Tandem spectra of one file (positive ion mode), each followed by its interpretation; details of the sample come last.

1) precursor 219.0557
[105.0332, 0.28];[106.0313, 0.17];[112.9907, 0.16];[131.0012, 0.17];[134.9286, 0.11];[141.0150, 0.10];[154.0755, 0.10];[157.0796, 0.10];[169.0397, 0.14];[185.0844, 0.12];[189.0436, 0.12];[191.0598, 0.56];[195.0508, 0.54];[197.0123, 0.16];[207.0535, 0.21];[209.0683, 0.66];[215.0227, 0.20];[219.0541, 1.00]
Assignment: Mass differences fit CO to 191.0598. No formula scored well. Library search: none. Retention 42 s.

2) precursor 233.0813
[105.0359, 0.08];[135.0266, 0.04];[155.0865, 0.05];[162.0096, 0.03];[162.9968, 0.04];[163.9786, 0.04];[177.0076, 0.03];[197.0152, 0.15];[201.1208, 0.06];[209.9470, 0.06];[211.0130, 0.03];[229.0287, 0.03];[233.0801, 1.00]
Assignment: Best ion formula, uncertain: C13H13O4+. This scan alone may not settle the call. Retention 65 s.

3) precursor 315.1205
[87.0637, 0.01];[105.0320, 0.11];[132.9563, 0.01];[149.0598, 1.00] C9H9O2+;[150.0630, 0.12]
Assignment: [M+H]+ of C18H18O5; best candidate, uncertain: Diethylene glycol dibenzoate, O=C(OCCOCCOC(=O)c1ccccc1)c1ccccc1. (p = 0.62). Retention 52 s.
Candidates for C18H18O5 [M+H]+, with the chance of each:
- Diethylene glycol dibenzoate, O=C(OCCOCCOC(=O)c1ccccc1)c1ccccc1 (0.62)
- other (0.38)

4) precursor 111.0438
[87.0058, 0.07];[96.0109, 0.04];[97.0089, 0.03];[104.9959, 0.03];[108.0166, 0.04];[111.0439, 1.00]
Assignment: Best ion formula, uncertain: C6H7O2+. This scan alone may not settle the call. Retention 39 s.

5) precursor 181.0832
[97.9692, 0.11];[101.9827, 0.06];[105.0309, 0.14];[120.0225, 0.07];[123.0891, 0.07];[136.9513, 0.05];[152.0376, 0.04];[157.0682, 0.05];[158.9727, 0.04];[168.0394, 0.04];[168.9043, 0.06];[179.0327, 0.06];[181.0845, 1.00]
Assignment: Best ion formula, uncertain: C8H14NaO3+. Another ion of the same compound would help confirm this. Retention 69 s.

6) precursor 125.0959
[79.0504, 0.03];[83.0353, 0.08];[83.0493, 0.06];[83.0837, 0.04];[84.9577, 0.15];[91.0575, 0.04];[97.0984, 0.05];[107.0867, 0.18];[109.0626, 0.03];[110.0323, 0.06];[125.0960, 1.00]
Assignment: Composition C8H13O+; not identified further. This scan alone may not settle the call. Retention 56 s.

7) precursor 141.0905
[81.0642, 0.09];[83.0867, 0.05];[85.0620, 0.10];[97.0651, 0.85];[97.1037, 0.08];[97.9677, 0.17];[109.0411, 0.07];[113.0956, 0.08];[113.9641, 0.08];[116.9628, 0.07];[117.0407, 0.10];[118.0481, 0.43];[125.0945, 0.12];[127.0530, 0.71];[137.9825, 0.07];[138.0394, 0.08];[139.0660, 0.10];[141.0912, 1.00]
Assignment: Composition C8H13O2+; not identified further. This scan alone may not settle the call. Retention 63 s.

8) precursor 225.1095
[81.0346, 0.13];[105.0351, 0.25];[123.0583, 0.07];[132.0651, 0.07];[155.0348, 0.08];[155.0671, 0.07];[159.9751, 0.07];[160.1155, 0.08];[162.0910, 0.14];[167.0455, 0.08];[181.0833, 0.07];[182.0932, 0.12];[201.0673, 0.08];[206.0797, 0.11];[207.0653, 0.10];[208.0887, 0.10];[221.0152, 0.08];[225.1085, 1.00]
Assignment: Best ion formula, uncertain: C10H18NaO4+. This spectrum alone may not be enough to confirm it. Retention 46 s.

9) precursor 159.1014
[97.0616, 0.12];[99.0794, 0.17];[106.9898, 0.05];[113.0967, 0.11] C7H13O+ loss of CH2O2;[123.0767, 0.03];[128.0838, 0.04];[130.0637, 0.04];[131.0483, 0.04];[131.9781, 0.04];[135.0471, 0.04];[135.9402, 0.05];[138.0305, 0.07];[139.0450, 0.05];[141.0614, 0.04];[141.0901, 1.00] C8H13O2+ loss of H2O;[145.0300, 0.03];[147.0097, 0.03];[153.0020, 0.03]
Assignment: Ion C8H15O3+, likely [M+H]+ of C8H14O3; structure open. This scan alone may not settle the call. (p = 0.92). Retention 67 s.

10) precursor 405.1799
[143.1006, 0.03];[173.0499, 0.03];[181.0551, 0.07];[199.0637, 0.29] C12H9NO2+•;[200.0698, 0.06];[201.0706, 0.04];[217.0755, 0.67] C15H9N2+;[218.0823, 0.05] C12H12NO3+;[235.0818, 0.09];[245.0709, 1.00] C16H9N2O+;[246.0718, 0.14];[263.0799, 0.71] C16H11N2O2+;[264.0848, 0.06];[265.0880, 0.04];[341.1563, 0.05];[359.1742, 0.37] C23H23N2O2+ loss of CH2O2;[360.1748, 0.05];[405.1819, 0.09] C24H25N2O4+ precursor
Assignment: Best ion formula, uncertain: C24H25N2O4+. This scan alone may not settle the call. (p = 0.80). Retention 57 s.

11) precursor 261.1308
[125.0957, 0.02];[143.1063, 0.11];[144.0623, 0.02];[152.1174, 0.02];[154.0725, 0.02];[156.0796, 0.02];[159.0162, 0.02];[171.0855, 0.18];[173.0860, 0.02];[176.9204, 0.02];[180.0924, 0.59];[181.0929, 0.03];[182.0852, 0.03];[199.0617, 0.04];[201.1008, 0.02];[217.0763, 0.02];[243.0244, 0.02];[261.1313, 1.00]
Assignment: Best ion formula, uncertain: C10H22NaO6+. Another ion of the same compound would help confirm this. Retention 59 s.

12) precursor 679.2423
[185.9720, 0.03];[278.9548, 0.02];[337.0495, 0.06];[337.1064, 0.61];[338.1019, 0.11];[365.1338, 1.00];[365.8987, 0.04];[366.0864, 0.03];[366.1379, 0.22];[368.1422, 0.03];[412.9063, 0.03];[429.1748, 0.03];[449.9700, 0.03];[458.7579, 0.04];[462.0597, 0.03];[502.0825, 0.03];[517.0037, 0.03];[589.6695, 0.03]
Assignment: Best ion formula, uncertain: C35H35N8O5S+. This scan alone may not settle the call. (p = 0.69). Retention 67 s.
Candidates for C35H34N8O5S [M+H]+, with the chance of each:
- [C-]#[N+]C(=Cc1cc2c(s1)-c1ccc(N(C)CCOC(=O)NCc3ccc(COc4nc(N)nc5nc[nH]c45)cc3)cc1C2(C)C)C(=O)OC (0.19)
- COC(=O)C(C#N)=Cc1cc2c(s1)-c1ccc(N(C)CCOC(=O)NCc3ccc(COc4nc(N)nc5nc[nH]c45)cc3)cc1C2(C)C (0.11)
- other (0.70)

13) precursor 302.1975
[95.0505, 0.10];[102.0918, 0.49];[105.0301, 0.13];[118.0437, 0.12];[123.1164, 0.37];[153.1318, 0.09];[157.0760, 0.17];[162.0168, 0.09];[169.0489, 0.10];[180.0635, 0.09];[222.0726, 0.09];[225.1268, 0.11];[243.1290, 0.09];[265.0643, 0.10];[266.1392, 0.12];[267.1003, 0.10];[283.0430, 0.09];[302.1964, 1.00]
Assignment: Best ion formula, uncertain: C15H28NO5+. This scan alone may not settle the call. Retention 49 s.

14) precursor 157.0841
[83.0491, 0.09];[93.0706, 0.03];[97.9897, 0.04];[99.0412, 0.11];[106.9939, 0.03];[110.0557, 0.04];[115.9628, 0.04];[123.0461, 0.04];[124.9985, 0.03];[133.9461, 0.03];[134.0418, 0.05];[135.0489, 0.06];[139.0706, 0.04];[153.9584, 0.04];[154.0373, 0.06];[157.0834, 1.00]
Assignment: Best ion formula, uncertain: C6H14NaO3+. This spectrum alone may not be enough to confirm it. Retention 34 s.

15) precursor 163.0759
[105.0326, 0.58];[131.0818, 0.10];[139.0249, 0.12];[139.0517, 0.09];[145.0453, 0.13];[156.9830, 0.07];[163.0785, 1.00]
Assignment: Candidate ion formulas, none certain: C10H11O2+, score 0.32. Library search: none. Retention 32 s.

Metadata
Sample origin: Homo sapiens
MS platform: maXis
Study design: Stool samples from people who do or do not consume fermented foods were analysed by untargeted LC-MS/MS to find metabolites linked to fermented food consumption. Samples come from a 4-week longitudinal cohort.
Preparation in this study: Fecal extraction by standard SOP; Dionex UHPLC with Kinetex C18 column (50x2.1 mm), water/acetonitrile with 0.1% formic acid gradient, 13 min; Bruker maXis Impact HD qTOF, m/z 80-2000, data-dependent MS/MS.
Material: feces
Data set: Danone fermentation study
